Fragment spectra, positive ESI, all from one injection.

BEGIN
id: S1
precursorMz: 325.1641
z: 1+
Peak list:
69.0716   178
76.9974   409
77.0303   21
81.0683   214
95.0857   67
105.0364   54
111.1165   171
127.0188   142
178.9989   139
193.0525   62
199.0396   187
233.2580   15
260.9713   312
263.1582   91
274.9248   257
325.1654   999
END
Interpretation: Unknown. Retention time: 994 s.

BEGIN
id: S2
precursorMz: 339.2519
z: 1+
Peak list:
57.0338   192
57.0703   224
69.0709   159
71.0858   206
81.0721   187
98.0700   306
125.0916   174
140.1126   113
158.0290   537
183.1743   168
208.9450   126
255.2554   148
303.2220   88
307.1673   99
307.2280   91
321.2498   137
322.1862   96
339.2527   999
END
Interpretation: Best ion formula, uncertain: C18H36NaO4+. Retention time: 966 s.

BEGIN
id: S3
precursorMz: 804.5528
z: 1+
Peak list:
70.0647   102 [C4H8N+]
86.0974   100 [C5H12N+]
89.0563   53
127.0901   83
146.0915   89
146.9818   201 [C2H5NaO4P+]
191.0990   96
198.1942   128
252.0442   62
295.1953   73
302.1228   129
478.3294   167
479.3325   77
480.3431   64
599.4987   86
621.4875   767
745.4783   816 [C41H71NaO8P+ (loss of C3H9N)]
804.5521   999 [C44H80NNaO8P+ precursor]
END
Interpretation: Ion C44H80NNaO8P+, likely [M+Na]+ of C44H80NO8P; structure open. Class: Glycerophospholipids. Retention time: 950 s.

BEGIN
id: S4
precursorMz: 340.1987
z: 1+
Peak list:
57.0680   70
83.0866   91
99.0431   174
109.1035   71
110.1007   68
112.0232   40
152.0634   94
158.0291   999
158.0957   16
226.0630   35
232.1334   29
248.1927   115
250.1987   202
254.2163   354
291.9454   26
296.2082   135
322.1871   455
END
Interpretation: Mass differences fit H2O to 322.1871, CO2 to 296.2082. Retention time: 971 s.

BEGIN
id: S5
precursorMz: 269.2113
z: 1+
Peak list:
57.0703   162 [C4H9+]
69.0702   128 [C5H9+]
81.0704   254 [C6H9+ (loss of C10H20O3)]
85.0628   605
85.1010   524 [C6H13+ (loss of C10H16O3)]
97.1011   454 [C7H13+ (loss of C9H16O3)]
98.9837   58
109.1007   483 [C8H13+ (loss of C8H16O3)]
113.0590   653 [C6H9O2+ (loss of C10H20O)]
115.1195   172
133.0999   157
137.1332   110 [C10H17+ (loss of C6H12O3)]
152.8225   57
163.0407   61
208.9245   280
209.1868   322
237.0408   112
269.2111   999 [C16H29O3+ precursor]
END
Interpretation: Best ion formula, uncertain: C16H29O3+. Retention time: 976 s.
Chance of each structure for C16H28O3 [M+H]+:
- (4-ethyl-3-oxohexyl) 4-ethylhex-3-enoate, CCC(=CCC(=O)OCCC(=O)C(CC)CC)CC 0.10
- Pseudopyronine A, CCCCCCC1=C(O)CC(CCCCC)OC1=O 0.05
- COC(=O)C(C)=CCOC1CC(C)CCC1C(C)C 0.05
- CCC1OC1CC(=O)OC(C)C1CCCC(C)(C)C1 0.04
- not listed 0.76

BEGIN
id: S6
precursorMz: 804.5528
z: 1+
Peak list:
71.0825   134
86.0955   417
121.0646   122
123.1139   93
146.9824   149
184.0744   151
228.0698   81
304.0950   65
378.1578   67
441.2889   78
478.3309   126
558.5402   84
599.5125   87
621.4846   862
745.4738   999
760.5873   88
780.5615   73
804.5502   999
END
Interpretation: Best ion formula, uncertain: C44H80NNaO8P+. Retention time: 984 s.

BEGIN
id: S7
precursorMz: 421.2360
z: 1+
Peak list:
85.0970   10
95.0836   10
97.1007   36 [C7H13+]
119.0266   40
139.0344   10
146.9822   279 [C2H5NaO4P+]
167.1316   29
199.0939   14 [C8H16NaO4+]
203.0437   74 [C6H13NaO4P+]
221.0564   111 [C6H15NaO5P+]
266.1780   24
277.1163   11
317.1380   10
321.1424   310
341.2646   17
364.9124   7
397.9442   12
421.2336   999 [C18H39NaO7P+ precursor]
END
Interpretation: Ion C18H39NaO7P+, likely [M+Na]+ of C18H39O7P; structure open. Class: Organic phosphoric acids and derivatives. Retention time: 965 s.
Chance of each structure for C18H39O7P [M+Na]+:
- Tri(butoxyethyl)phosphate, CCCCOCCOP(=O)(OCCOCCCC)OCCOCCCC 0.17
- not listed 0.83

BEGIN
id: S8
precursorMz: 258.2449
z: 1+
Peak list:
57.0701   390 [C4H9+]
62.0613   153
62.0742   19
71.0862   87 [C5H11+ (loss of C10H21NO2)]
72.0444   54 [C3H6NO+ (loss of C12H26O)]
81.0707   97 [C6H9+ (loss of C9H23NO2)]
106.9978   39
123.0825   52
188.1171   58
194.9596   35
206.9841   39
230.2500   999 [C14H32NO+ (loss of CO)]
230.7529   19
231.1755   30
240.1806   29
240.2320   718 [C15H30NO+ (loss of H2O)]
241.8585   24
258.2450   748 [C15H32NO2+ precursor]
END
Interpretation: Ion C15H32NO2+, likely [M+H]+ of C15H31NO2; structure open. Retention time: 992 s.
Chance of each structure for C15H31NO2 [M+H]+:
- CCCCCCCCCCCCN(C=O)CCO (in silico) 0.20
- not listed 0.80

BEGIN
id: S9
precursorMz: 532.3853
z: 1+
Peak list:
57.0693   999 [C4H9+ from *C(C)(C)C]
87.0463   258
89.0604   999
113.1349   170
121.0629   136
133.0865   992
149.0954   155
165.0902   531
167.1080   249 [C10H15O2+]
177.1125   502
209.1178   286 [C12H17O3+]
221.1371   247
223.1542   142 [C10H23O5+ from *CCOCCOCCOCCOCCO]
233.1908   325 [C16H25O+ from *CCOc1ccc(C(C)(C)CC(C)(C)C)cc1]
277.2176   583 [C18H29O2+ from *CCOCCOc1ccc(C(C)(C)CC(C)(C)C)cc1]
403.2361   455 [C20H35O8+ from *c1ccc(OCCOCCOCCOCCOCCOCCOCCO)cc1]
515.3585   445 [C28H51O8+ (loss of NH3)]
532.3871   129 [C28H54NO8+ precursor]
END
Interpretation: [M+NH4]+ of C28H50O8, probably CC(C)(C)CC(C)(C)c1ccc(OCCOCCOCCOCCOCCOCCOCCO)cc1. Class: Benzene and substituted derivatives. Retention time: 994 s.
Chance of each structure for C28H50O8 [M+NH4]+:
- CC(C)(C)CC(C)(C)c1ccc(OCCOCCOCCOCCOCCOCCOCCO)cc1 0.77
- not listed 0.23

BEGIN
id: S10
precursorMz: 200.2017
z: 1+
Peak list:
57.0705   112 [C4H9+ (loss of C8H17NO)]
60.0449   7
69.0701   48 [C5H9+ (loss of C7H17NO)]
71.0482   31
71.0853   47 [C5H11+ (loss of C7H15NO)]
72.0457   43 [C3H6NO+ (loss of C9H20)]
74.0599   66 [C3H8NO+ (loss of C9H18)]
79.0512   40
88.0767   201 [C4H10NO+ (loss of C8H16)]
102.0911   89 [C5H12NO+ (loss of C7H14)]
111.0803   19
116.1032   7
121.9569   15
124.9380   12
130.1217   28
155.8968   5
200.2015   999 [C12H26NO+ precursor]
END
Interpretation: [M+H]+ of C12H25NO; probably Dodecanamide, CCCCCCCCCCCC(N)=O or a near isomer. Class: Fatty Acyls. Retention time: 952 s.
Chance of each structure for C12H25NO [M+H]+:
- Dodecanamide, CCCCCCCCCCCC(N)=O 0.74
- not listed 0.26

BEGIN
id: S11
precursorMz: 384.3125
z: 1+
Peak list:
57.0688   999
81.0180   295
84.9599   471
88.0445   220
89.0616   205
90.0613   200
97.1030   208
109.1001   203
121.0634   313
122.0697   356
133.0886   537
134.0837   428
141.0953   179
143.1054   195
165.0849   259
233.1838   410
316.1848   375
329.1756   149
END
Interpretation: Best ion formula, uncertain: C22H42NO4+. A better scan would help confirm this. Some main peaks are unassigned, so the spectrum may be mixed. Retention time: 989 s.

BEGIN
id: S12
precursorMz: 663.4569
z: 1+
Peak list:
87.0447   52
89.0570   29
211.1490   42 [C16H19+]
244.2160   39
327.0736   42
331.3269   54
343.1938   30
361.1517   25
439.2050   201 [C26H32O4P+]
495.2668   919 [C30H40O4P+ (loss of C12H24)]
496.2678   79
497.3840   42
551.3298   999 [C34H48O4P+ (loss of C8H16)]
552.3334   47
583.3499   20
607.3918   613 [C38H56O4P+ (loss of C4H8)]
607.7042   35
608.4021   21
END
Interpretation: Tentatively Tris(2,4-di-tert-butylphenyl)phosphate, CC(C)(C)c1ccc(OP(=O)(Oc2ccc(C(C)(C)C)cc2C(C)(C)C)Oc2ccc(C(C)(C)C)cc2C(C)(C)C)c(C(C)(C)C)c1 (C42H63O4P, [M+H]+). Class: Organic phosphoric acids and derivatives. Retention time: 992 s.
Chance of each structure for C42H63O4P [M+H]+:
- Tris(2,4-di-tert-butylphenyl)phosphate, CC(C)(C)c1ccc(OP(=O)(Oc2ccc(C(C)(C)C)cc2C(C)(C)C)Oc2ccc(C(C)(C)C)cc2C(C)(C)C)c(C(C)(C)C)c1 0.67
- not listed 0.33

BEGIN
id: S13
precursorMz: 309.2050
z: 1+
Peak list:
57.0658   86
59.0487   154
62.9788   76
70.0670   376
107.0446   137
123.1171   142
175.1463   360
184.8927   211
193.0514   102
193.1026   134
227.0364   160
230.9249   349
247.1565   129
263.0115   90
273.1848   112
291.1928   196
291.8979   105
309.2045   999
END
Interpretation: Mass differences fit H2O to 291.1928, 2 H2O to 273.1848. Retention time: 960 s.

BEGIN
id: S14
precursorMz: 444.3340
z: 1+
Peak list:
57.0697   254 [C4H9+ from *C(C)(C)C]
80.9460   50
89.0606   603
121.0655   227 [C8H9O+]
133.0873   663
147.0837   45
163.0732   49
165.0901   498
169.1621   60
177.1100   149
209.1192   231 [C12H17O3+]
233.1883   337
271.1560   81 [C14H23O5+ (loss of C10H23NO)]
277.2165   468
315.1813   999 [C16H27O6+ from *c1ccc(OCCOCCOCCOCCOCCO)cc1]
321.2427   68
427.3051   108 [C24H43O6+ (loss of NH3)]
444.3389   121
END
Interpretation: [M+NH4]+ of C24H42O6, probably CC(C)(C)CC(C)(C)c1ccc(OCCOCCOCCOCCOCCO)cc1. Retention time: 991 s.
Chance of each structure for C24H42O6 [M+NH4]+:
- CC(C)(C)CC(C)(C)c1ccc(OCCOCCOCCOCCOCCO)cc1 0.76
- not listed 0.24

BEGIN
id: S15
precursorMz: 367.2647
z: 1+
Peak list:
57.0708   79 [C4H9+]
69.0682   15
95.0840   28
97.0646   31
119.0850   24
135.1190   33
153.0919   22
161.1309   16
177.1288   21
189.1289   160 [C13H17O+ (loss of C12H18O)]
256.9938   23
285.2525   35
287.0088   50
311.2003   999 [C21H27O2+ (loss of C4H8)]
311.2618   22
312.1960   20
321.2071   24
367.2644   273 [C25H35O2+ precursor]
END
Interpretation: Best ion formula, uncertain: C25H35O2+. Retention time: 985 s.

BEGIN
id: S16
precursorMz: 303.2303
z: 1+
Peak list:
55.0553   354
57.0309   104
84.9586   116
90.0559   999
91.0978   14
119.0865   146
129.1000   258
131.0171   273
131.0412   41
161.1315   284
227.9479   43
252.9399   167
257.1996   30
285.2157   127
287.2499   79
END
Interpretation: Tentative formulas, best first: C15H31N2O4+ 0.14. Retention time: 976 s.

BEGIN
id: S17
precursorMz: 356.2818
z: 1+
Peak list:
57.0700   809 [C4H9+ from *C(C)(C)C]
71.0840   71
89.0598   821
121.0650   635 [C8H9O+]
133.0858   312
137.0553   25
139.0738   60
147.0802   161 [C10H11O+]
165.0912   999 [C10H13O2+ (loss of C10H25NO2)]
183.1024   89 [C10H15O3+ (loss of C10H23NO)]
209.1162   138
223.2016   95
227.1293   832 [C12H19O4+ from *c1ccc(OCCOCCOCCO)cc1]
233.1848   30
277.2133   38
304.9725   29
306.9765   91
338.3425   66
END
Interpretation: [M+NH4]+ of C20H34O4, probably CC(C)(C)CC(C)(C)c1ccc(OCCOCCOCCO)cc1. Class: Benzene and substituted derivatives. Retention time: 987 s.
Chance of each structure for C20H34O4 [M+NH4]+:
- CC(C)(C)CC(C)(C)c1ccc(OCCOCCOCCO)cc1 0.71
- not listed 0.29

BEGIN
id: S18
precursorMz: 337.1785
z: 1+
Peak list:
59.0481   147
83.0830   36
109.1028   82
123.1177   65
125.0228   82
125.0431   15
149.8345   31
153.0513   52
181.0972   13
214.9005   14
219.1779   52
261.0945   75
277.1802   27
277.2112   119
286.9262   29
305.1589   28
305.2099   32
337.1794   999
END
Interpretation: Composition C20H26NaO3+; not identified further. Another ion of the same compound would help confirm this. Retention time: 962 s.

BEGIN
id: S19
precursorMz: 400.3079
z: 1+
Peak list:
57.0703   271 [C4H9+ from *C(C)(C)C]
87.0442   36
89.0603   402
121.0633   255
133.0845   218
137.1346   55
165.0921   257 [C10H13O2+]
183.1023   130 [C10H15O3+]
209.1182   156 [C12H17O3+ (loss of C10H25NO2)]
227.1287   59 [C12H19O4+ (loss of C10H23NO)]
233.1895   115
271.1562   999 [C14H23O5+ from *c1ccc(OCCOCCOCCOCCO)cc1]
277.2185   69
295.1971   63
313.2959   58
319.9369   33
321.2119   164
400.3074   58 [C22H42NO5+ precursor]
END
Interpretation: [M+NH4]+ of C22H38O5, probably Triton X-45(n=4), CC(C)(C)CC(C)(C)c1ccc(OCCOCCOCCOCCO)cc1. Class: Benzene and substituted derivatives. Retention time: 989 s.
Chance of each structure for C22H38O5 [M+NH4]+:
- Triton X-45(n=4), CC(C)(C)CC(C)(C)c1ccc(OCCOCCOCCOCCO)cc1 0.78
- not listed 0.22

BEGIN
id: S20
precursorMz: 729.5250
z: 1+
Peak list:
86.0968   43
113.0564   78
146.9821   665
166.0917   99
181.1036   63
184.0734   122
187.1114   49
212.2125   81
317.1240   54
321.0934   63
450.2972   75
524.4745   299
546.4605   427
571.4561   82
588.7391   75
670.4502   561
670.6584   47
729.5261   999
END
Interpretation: A weak lead: PC 30:0, C38H76NO8P, [M+Na]+. What was isolated is the M+1 isotope of that ion. Retention time: 979 s.

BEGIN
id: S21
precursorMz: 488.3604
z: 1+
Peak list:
57.0697   575 [C4H9+ from *C(C)(C)C]
87.0419   162
89.0600   999
121.0639   139
133.0869   437
147.0820   59 [C10H11O+]
165.0923   472 [C10H13O2+]
177.1125   113
209.1188   215 [C12H17O3+]
233.1898   339 [C16H25O+ from *CCOc1ccc(C(C)(C)CC(C)(C)C)cc1]
259.2069   101 [C18H27O+]
271.1556   76 [C14H23O5+]
277.2171   494
315.1829   79 [C16H27O6+ (loss of C10H23NO)]
359.2075   508 [C18H31O7+ from *c1ccc(OCCOCCOCCOCCOCCOCCO)cc1]
439.0669   62
471.3338   133 [C26H47O7+ (loss of NH3)]
488.3600   88 [C26H50NO7+ precursor]
END
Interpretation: [M+NH4]+ of C26H46O7, probably CC(C)(C)CC(C)(C)c1ccc(OCCOCCOCCOCCOCCOCCO)cc1. Class: Benzene and substituted derivatives. Retention time: 993 s.
Chance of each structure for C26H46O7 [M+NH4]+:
- CC(C)(C)CC(C)(C)c1ccc(OCCOCCOCCOCCOCCOCCO)cc1 0.77
- not listed 0.23

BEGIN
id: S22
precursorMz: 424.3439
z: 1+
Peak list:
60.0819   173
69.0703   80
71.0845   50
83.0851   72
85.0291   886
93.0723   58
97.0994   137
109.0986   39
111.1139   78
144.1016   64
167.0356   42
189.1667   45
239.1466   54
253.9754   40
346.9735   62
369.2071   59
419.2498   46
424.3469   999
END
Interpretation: Tentative formulas, best first: C25H46NO4+ 0.54. Under C25H46NO4+: fragments: 144.1016 C7H14NO2+, 85.0291 C4H5O2+, 83.0851 C6H11+, 69.0703 C5H9+, 60.0819 C3H10N+. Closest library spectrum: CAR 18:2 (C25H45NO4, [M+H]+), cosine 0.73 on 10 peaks; too weak to name it. Retention time: 950 s.

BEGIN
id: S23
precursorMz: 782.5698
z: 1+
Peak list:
60.0782   27
86.0950   36
111.1134   24
124.9985   23
146.9828   133 [C2H5NaO4P+]
184.0736   999
184.1250   11
195.0032   44 [C3H9NaO6P+]
239.2393   23
339.2834   20
451.3080   17
577.5184   113
597.4852   17
599.5062   146
601.4221   35
722.4820   32
723.4949   195 [C39H73NaO8P+ (loss of C3H9N)]
782.5703   412 [C42H82NNaO8P+ precursor]
END
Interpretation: Best ion formula, uncertain: C42H82NNaO8P+. Retention time: 970 s.

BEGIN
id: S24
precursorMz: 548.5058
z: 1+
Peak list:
57.0702   80 [C4H9+]
86.0957   49
87.0418   41
99.1169   45 [C7H15+]
107.0499   999 [C7H7O+]
108.0569   44
113.1318   64 [C8H17+]
127.1478   90 [C9H19+]
133.0850   41
149.0599   662 [C9H9O2+]
163.1140   36
167.0710   304 [C9H11O3+]
183.2122   42 [C13H27+]
205.1225   80 [C13H17O2+]
270.0921   37
270.3157   74 [C18H40N+]
419.3531   120 [C27H47O3+ (loss of C8H19N)]
499.0210   41
END
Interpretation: [M+NH4]+ of C35H62O3; probably Irganox 1076, CCCCCCCCCCCCCCCCCCOC(=O)CCc1cc(C(C)(C)C)c(O)c(C(C)(C)C)c1 or a near isomer. Retention time: 990 s.
Chance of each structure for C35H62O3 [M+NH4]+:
- Irganox 1076, CCCCCCCCCCCCCCCCCCOC(=O)CCc1cc(C(C)(C)C)c(O)c(C(C)(C)C)c1 0.79
- not listed 0.21

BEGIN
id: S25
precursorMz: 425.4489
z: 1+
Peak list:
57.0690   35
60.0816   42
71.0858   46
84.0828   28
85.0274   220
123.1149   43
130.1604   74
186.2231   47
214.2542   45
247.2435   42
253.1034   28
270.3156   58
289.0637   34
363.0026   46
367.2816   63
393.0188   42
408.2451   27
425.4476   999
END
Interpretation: Composition C27H57N2O+; not identified further. A better scan would help confirm this. Retention time: 977 s.

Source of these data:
Organism or sample type: Mus musculus
Acquired on: 6545 Q-TOF LC/MS
Study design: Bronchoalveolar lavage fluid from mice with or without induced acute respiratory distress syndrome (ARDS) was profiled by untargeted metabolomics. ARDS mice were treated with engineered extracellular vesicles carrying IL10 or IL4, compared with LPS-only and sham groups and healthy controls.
Sample: latitude and longitude as deposited: 40.00 N, 83.02 W; health: healthy; treatment: untreated; extract: chloroform-methanol-water (1:3:1); material: bronchoalveolar lavage fluid
Project: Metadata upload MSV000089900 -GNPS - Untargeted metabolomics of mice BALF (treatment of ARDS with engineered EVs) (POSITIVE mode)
